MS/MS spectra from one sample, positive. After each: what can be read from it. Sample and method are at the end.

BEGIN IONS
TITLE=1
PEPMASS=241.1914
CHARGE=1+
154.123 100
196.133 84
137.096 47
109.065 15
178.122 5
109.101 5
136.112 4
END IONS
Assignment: Ion C13H25N2O2+, likely [M+H]+ of C13H24N2O2; structure open. Confidence 0.83. Eluted at 2.4 min.
Peak assignments: m/z 109.065 C7H9O+ (C6H16N2O lost); m/z 109.101 C8H13+ (C5H12N2O2 lost); m/z 137.096 C9H13O+ (C4H12N2O lost); m/z 154.123 C9H16NO+ (C4H9NO lost); m/z 178.122 C11H16NO+ (C2H9NO lost); m/z 196.133 C11H18NO2+ (C2H7N lost)

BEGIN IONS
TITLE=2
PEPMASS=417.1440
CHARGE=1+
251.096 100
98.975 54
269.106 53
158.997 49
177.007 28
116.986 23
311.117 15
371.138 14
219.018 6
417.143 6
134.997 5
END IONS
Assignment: Reads as metal adduct ion. Confidence 0.65. Eluted at 2.2 min.

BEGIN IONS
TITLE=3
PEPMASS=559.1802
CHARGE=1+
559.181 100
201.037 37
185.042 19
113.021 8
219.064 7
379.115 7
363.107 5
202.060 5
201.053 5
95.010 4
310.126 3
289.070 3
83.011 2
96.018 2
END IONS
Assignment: Ion C26H32NaO12+, likely [M+Na]+ of C26H32O12; structure open. Confidence 0.72. Eluted at 2.6 min.
Peak assignments: m/z 83.011 C2H4NaO2+; m/z 95.010 C3H4NaO2+; m/z 113.021 C3H6NaO3+; m/z 185.042 C6H10NaO5+; m/z 201.037 C6H10NaO6+; m/z 201.053 C10H10NaO3+; m/z 202.060 C10H11NaO3+•; m/z 219.064 C10H12NaO4+; m/z 289.070 C13H14NaO6+; m/z 363.107 C18H19O8+ (C8H13NaO4 lost); m/z 379.115 C20H20NaO6+ (C6H12O6 lost); m/z 559.181 C26H32NaO12+ (precursor)
Ranked candidates for C26H32O12 [M+Na]+: 1-Hydroxypinoresinol 1-O-glucoside, COc1cc(C2OCC3(OC4OC(CO)C(O)C(O)C4O)C(c4ccc(O)c(OC)c4)OCC23)ccc1O (8%); COc1cc(C(=O)C(CO)Oc2ccc(C=CCOC3OC(CO)C(O)C(O)C3O)cc2OC)ccc1O (in silico) (8%); something else (84%)

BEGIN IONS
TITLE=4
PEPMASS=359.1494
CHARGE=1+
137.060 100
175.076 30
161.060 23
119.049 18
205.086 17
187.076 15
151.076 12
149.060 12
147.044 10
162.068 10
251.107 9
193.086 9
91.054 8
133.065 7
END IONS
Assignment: Tentatively COc1cc(C(O)C(CO)Oc2ccc(C=CCO)cc2OC)ccc1O (C20H24O7, [M+H-H2O]+). Confidence 0.59. Eluted at 2.2 min.
Peak assignments: m/z 91.054 C7H7+; m/z 119.049 C8H7O+; m/z 133.065 C9H9O+; m/z 137.060 C8H9O2+; m/z 147.044 C9H7O2+; m/z 149.060 C9H9O2+; m/z 151.076 C9H11O2+; m/z 161.060 C10H9O2+ (C10H14O4 lost); m/z 162.068 C10H10O2+•; m/z 175.076 C11H11O2+ (C9H12O4 lost); m/z 187.076 C12H11O2+ (C8H12O4 lost); m/z 193.086 C11H13O3+ (C9H10O3 lost); m/z 205.086 C12H13O3+ (C8H10O3 lost); m/z 251.107 C17H15O2+ (C3H8O4 lost)
Ranked candidates for C20H24O7 [M+H-H2O]+: COc1cc(C(O)C(CO)Oc2ccc(C=CCO)cc2OC)ccc1O (59%); something else (41%)

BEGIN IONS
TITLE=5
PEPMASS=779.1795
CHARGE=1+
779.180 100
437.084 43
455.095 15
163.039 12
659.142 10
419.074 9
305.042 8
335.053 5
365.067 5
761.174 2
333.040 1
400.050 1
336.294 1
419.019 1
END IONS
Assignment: [M+Na]+ of C36H36O18; a weak lead is Isovitexin 7-O-(6'''-caffeoyl)-glucopyranoside, O=C(C=Cc1ccc(O)c(O)c1)OCC1OC(Oc2cc3oc(-c4ccc(O)cc4)cc(=O)c3c(O)c2C2OC(CO)C(O)C(O)C2O)C(O)C(O)C1O or something close to it. Class: Flavonoids. Confidence 0.53. Eluted at 2.5 min.
Peak assignments: m/z 163.039 C9H7O3+; m/z 305.042 C16H10NaO5+; m/z 335.053 C17H12NaO6+; m/z 365.067 C20H13O7+; m/z 419.074 C21H16NaO8+; m/z 437.084 C21H18NaO9+; m/z 455.095 C21H20NaO10+; m/z 659.142 C34H27O14+ (C2H9NaO4 lost); m/z 779.180 C36H36NaO18+ (precursor)
Ranked candidates for C36H36O18 [M+Na]+: Isovitexin 7-O-(6'''-caffeoyl)-glucopyranoside, O=C(C=Cc1ccc(O)c(O)c1)OCC1OC(Oc2cc3oc(-c4ccc(O)cc4)cc(=O)c3c(O)c2C2OC(CO)C(O)C(O)C2O)C(O)C(O)C1O (13%); O=C(C=Cc1ccc(O)c(O)c1)OCC1OC(OC2C(c3c(O)cc4oc(-c5ccc(O)cc5)cc(=O)c4c3O)OC(CO)C(O)C2O)C(O)C(O)C1O (6%); something else (81%)

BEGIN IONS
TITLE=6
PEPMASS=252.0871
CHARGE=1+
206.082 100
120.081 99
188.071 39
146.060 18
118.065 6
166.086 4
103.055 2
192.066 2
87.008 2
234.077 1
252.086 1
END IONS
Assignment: [M+H]+ of C12H13NO5, probably n-carboxyacetyl-d-phenylalanine, O=C(O)CC(=O)NC(Cc1ccccc1)C(=O)O. Class: Carboxylic acids and derivatives. Confidence 0.75. Eluted at 2.2 min.
Peak assignments: m/z 118.065 C8H8N+ (C4H6O5 lost); m/z 120.081 C8H10N+ phenylalanine immonium; m/z 146.060 C9H8NO+ (C3H6O4 lost); m/z 188.071 C11H10NO2+ (CH2O2 + H2O lost); m/z 206.082 C11H12NO3+ (CH2O2 lost); m/z 252.086 C12H14NO5+ (precursor)
Ranked candidates for C12H13NO5 [M+H]+: n-carboxyacetyl-d-phenylalanine, O=C(O)CC(=O)NC(Cc1ccccc1)C(=O)O (75%); something else (25%)

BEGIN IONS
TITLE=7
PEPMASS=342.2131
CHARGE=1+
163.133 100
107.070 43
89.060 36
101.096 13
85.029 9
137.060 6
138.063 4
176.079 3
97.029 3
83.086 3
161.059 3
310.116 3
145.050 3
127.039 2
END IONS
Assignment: [M+NH4]+ of C14H28O8; probably CCCCOCCOCCOC1OC(CO)C(O)C(O)C1O or a near isomer. Class: Organooxygen compounds. Confidence 0.74. Eluted at 2.2 min.
Peak assignments: m/z 85.029 C4H5O2+; m/z 89.060 C4H9O2+; m/z 101.096 C6H13O+; m/z 107.070 C4H11O3+; m/z 137.060 C8H9O2+; m/z 163.133 C8H19O3+ (C6H13NO5 lost)
Ranked candidates for C14H28O8 [M+NH4]+: CCCCOCCOCCOC1OC(CO)C(O)C(O)C1O (74%); something else (26%)

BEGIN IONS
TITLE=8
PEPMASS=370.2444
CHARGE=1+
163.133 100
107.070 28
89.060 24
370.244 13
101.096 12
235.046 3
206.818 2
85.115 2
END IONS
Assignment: Formula candidates: C16H36NO8+ (score 0.83, explains 84%). If right, neutral C16H32O8, [M+NH4]+. If C16H36NO8+: main product ions: 163.133 C8H19O3+, 107.070 C4H11O3+, 101.096 C6H13O+, 89.060 C4H9O2+. Eluted at 2.2 min.

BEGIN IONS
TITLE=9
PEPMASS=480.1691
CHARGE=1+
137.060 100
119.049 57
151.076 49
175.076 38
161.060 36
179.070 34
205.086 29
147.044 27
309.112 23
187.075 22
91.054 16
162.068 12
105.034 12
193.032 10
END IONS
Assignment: Tentative composition C23H30NO8S+. Confidence 0.79. Eluted at 2.2 min.
Peak assignments: m/z 91.054 C7H7+; m/z 105.034 C7H5O+; m/z 119.049 C8H7O+; m/z 137.060 C8H9O2+; m/z 147.044 C9H7O2+; m/z 151.076 C9H11O2+; m/z 161.060 C10H9O2+; m/z 162.068 C10H10O2+•; m/z 175.076 C11H11O2+; m/z 179.070 C10H11O3+; m/z 187.075 C12H11O2+; m/z 193.032 C10H9O2S+; m/z 205.086 C12H13O3+; m/z 309.112 C19H17O4+ (C4H13NO4S lost)

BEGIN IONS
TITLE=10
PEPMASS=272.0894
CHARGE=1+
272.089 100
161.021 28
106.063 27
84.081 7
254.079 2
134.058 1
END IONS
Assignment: Ion C13H15NNaO4+, likely [M+Na]+ of C13H15NO4; structure open. Confidence 0.78. Eluted at 2.6 min.
Peak assignments: m/z 84.081 C5H10N+ (C8H5NaO4 lost); m/z 106.063 C5H9NNa+ (C8H6O4 lost); m/z 161.021 C7H6NaO3+ (C6H9NO lost); m/z 254.079 C13H13NNaO3+ (H2O lost); m/z 272.089 C13H15NNaO4+ (precursor)
Ranked candidates for C13H15NO4 [M+Na]+: 1-(3-hydroxybenzoyl)piperidine-2-carboxylic acid, O=C(O)C1CCCCN1C(=O)c1cccc(O)c1 (17%); something else (83%)

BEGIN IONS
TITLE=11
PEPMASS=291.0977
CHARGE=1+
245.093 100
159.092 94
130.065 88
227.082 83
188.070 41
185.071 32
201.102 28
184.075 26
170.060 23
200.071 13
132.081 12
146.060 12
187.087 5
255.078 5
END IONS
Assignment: Tentatively Malonyltryptophan, O=C(O)CC(=O)NC(Cc1c[nH]c2ccccc12)C(=O)O (C14H14N2O5, [M+H]+). Class: Carboxylic acids and derivatives. Confidence 0.68. Eluted at 2.5 min.
Peak assignments: m/z 130.065 C9H8N+ (C5H7NO5 lost); m/z 132.081 C9H10N+ (C5H5NO5 lost); m/z 146.060 C9H8NO+ (C5H7NO4 lost); m/z 159.092 C10H11N2+ (C4H4O5 lost); m/z 170.060 C11H8NO+ (C3H7NO4 lost); m/z 184.075 C12H10NO+ (C2H5NO4 lost); m/z 185.071 C11H9N2O+ (C3H6O4 lost); m/z 187.087 C11H11N2O+ (C3H4O4 lost); m/z 188.070 C11H10NO2+ (C3H5NO3 lost); m/z 200.071 C12H10NO2+ (C2H5NO3 lost); m/z 201.102 C12H13N2O+ (C2H2O4 lost); m/z 227.082 C13H11N2O2+ (CH2O2 + H2O lost); m/z 245.093 C13H13N2O3+ (CH2O2 lost)
Ranked candidates for C14H14N2O5 [M+H]+: Malonyltryptophan, O=C(O)CC(=O)NC(Cc1c[nH]c2ccccc12)C(=O)O (68%); something else (32%)

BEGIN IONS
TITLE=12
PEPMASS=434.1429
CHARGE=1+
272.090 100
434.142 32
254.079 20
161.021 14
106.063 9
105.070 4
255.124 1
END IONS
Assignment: Losses from the precursor: C6H10O5 to 272.090, C6H12O6 to 254.079. Formula candidates: C19H25NNaO9+ (score 0.54, explains 100%); C14H29NO12P+ (score 0.09, explains 100%). If right, neutral C19H25NO9, [M+Na]+. If C19H25NNaO9+: fragment formulas: 272.090 C13H15NNaO4+, 254.079 C13H13NNaO3+, 161.021 C7H6NaO3+, 106.063 C5H9NNa+. Eluted at 2.2 min.

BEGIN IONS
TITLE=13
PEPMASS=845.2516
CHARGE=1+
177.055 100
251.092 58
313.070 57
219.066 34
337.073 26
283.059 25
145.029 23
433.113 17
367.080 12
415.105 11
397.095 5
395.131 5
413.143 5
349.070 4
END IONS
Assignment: Ion C40H45O20+, likely [M+H]+ of C40H44O20; structure open. Class: Flavonoids. Confidence 0.86. Eluted at 2.5 min.
Peak assignments: m/z 145.029 C9H5O2+; m/z 177.055 C10H9O3+; m/z 219.066 C12H11O4+; m/z 251.092 C13H15O5+; m/z 283.059 C16H11O5+; m/z 313.070 C17H13O6+; m/z 349.070 C20H13O6+; m/z 367.080 C20H15O7+; m/z 413.143 C19H25O10+; m/z 433.113 C21H21O10+

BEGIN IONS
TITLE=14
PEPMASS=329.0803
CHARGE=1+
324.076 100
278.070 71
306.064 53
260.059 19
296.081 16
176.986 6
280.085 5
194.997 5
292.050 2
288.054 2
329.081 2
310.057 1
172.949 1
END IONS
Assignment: Reads as metal adduct ion. Confidence 0.52. Eluted at 2.6 min.

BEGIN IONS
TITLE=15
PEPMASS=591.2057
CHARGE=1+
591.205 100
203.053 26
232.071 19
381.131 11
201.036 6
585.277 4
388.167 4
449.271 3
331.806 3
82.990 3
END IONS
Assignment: Tentative composition C27H36NaO13+. Confidence 0.63. Eluted at 2.4 min.
Peak assignments: m/z 201.036 C6H10NaO6+; m/z 203.053 C6H12NaO6+; m/z 232.071 C11H13NaO4+•; m/z 381.131 C20H22NaO6+; m/z 388.167 C25H24O4+•; m/z 591.205 C27H36NaO13+ (precursor)
Ranked candidates for C27H36O13 [M+Na]+: Guaiacylglycerol beta-sinapyl ether 7-O-glucoside, COc1cc(C(OC2OC(CO)C(O)C(O)C2O)C(CO)Oc2c(OC)cc(C=CCO)cc2OC)ccc1O (12%); COc1cc(C(O)C(COC2OC(CO)C(O)C(O)C2O)Oc2c(OC)cc(C=CCO)cc2OC)ccc1O (4%); something else (84%)

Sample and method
Source: Cucumis melo
MS platform: q-exactive
Study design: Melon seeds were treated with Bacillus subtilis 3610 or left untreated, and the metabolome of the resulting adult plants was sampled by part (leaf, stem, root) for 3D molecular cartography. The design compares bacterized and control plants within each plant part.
Material: stem
Treatment: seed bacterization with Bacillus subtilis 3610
Time: 45 days plant
Study: Bacterized plants 2 - control and 3610
Keywords: Bacillus, melon
MassIVE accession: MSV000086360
